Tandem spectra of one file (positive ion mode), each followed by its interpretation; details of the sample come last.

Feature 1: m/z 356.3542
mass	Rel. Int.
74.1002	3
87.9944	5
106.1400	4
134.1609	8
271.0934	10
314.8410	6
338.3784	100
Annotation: Ion formula C22H46NO2+; adduct and structure open. Much of the strong signal is not assigned to this ion. RT 1704 s.

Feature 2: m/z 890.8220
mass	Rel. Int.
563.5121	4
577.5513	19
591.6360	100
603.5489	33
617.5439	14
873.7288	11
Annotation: Ion formula probably C56H108NO6+. Likely class: Glycerolipids. Estimated probability 0.86. RT 1705 s.

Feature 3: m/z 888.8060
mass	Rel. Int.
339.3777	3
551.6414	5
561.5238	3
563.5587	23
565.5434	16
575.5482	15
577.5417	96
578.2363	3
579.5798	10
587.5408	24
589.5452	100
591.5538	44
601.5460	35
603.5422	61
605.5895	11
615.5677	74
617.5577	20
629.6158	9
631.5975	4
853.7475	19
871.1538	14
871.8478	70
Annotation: Ion formula C56H106NO6+; adduct and structure open. RT 1692 s.

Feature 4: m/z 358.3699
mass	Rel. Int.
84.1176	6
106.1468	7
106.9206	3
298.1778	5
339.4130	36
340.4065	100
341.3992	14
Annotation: Ion formula probably C22H48NO2+. RT 1693 s.

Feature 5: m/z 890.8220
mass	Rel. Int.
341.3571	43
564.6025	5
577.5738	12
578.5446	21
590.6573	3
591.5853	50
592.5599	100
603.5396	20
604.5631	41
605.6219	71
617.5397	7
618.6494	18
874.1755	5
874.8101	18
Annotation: Ion formula C56H108NO6+; adduct and structure open. RT 1705 s.

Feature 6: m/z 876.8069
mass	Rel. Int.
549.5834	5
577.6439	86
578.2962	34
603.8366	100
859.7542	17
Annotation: Ion formula probably C55H106NO6+. A better scan would help confirm this. Much of the strong signal is not assigned to this ion. RT 1692 s.

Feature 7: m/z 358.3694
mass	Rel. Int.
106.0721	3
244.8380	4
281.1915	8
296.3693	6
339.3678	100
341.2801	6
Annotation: Ion formula probably C22H48NO2+. RT 1702 s.

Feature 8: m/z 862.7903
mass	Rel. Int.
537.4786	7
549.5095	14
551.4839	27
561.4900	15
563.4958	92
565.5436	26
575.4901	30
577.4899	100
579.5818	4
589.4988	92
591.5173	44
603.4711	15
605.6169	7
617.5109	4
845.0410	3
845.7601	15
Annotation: Ion formula C54H104NO6+; adduct and structure open. RT 1691 s.

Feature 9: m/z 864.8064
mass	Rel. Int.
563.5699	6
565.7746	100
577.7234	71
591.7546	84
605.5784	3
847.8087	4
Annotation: Ion formula probably C54H106NO6+. RT 1705 s.

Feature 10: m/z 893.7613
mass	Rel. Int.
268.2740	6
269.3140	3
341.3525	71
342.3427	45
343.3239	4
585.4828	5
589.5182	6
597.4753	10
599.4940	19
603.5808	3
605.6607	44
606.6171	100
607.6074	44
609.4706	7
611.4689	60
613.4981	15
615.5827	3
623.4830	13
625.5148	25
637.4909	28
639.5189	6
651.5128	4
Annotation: Ion formula probably C56H102NaO6+. A better scan would help confirm this. RT 1689 s.

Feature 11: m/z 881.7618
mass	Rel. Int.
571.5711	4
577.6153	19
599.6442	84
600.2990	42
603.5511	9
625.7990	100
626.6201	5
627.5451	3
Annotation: Ion formula C55H102NaO6+; adduct and structure open. A better scan would help confirm this. RT 1693 s.

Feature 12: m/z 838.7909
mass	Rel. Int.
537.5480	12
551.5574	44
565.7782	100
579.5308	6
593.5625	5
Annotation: Ion formula probably C52H104NO6+. A better scan would help confirm this. RT 1706 s.

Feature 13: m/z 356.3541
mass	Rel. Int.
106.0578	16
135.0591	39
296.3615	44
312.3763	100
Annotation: Ion formula C22H46NO2+; adduct and structure open. Much of the strong signal is not assigned to this ion. RT 1696 s.

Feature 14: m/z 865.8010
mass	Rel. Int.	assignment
109.1018	5	C8H13+
268.3019	8	C18H38N+
312.2921	11	C19H38NO2+
341.3548	100	C21H45N2O+
565.5269	4
566.5230	12
577.5250	8
578.5212	13
579.5857	67	C37H75N2O2+
591.5399	5	C38H71O4+
592.5423	16
704.8132	3
Annotation: Ion formula probably C53H105N2O6+. A better scan would help confirm this. Estimated probability 0.77. RT 1699 s.

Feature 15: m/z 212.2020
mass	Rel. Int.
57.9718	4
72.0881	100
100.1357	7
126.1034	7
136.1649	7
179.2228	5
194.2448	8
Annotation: Ion formula probably C13H26NO+. Much of the strong signal is not assigned to this ion. RT 1688 s.

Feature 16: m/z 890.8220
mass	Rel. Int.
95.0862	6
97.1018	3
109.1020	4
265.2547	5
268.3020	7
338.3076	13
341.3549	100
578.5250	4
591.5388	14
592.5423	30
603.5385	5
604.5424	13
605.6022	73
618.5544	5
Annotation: Ion formula C56H108NO6+; adduct and structure open. RT 1705 s.

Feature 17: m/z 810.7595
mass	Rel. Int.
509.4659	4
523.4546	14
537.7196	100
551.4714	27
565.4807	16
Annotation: Ion formula probably C50H100NO6+. RT 1687 s.

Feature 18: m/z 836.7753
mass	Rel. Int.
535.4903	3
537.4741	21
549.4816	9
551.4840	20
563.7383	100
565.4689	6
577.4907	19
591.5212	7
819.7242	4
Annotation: Ion formula probably C52H102NO6+. RT 1686 s.

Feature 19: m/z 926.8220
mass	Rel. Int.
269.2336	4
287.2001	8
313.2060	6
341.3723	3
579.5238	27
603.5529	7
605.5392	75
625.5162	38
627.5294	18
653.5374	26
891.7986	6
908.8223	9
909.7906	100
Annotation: Ion formula C59H108NO6+; adduct and structure open. RT 1690 s.

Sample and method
Organism: Homo sapiens
Instrument: LTQ Orbitrap Velos
Run details: treatment: viral protein NSP1 plasmid; time: 48 h; strain: HEK293T; material: cells
Study: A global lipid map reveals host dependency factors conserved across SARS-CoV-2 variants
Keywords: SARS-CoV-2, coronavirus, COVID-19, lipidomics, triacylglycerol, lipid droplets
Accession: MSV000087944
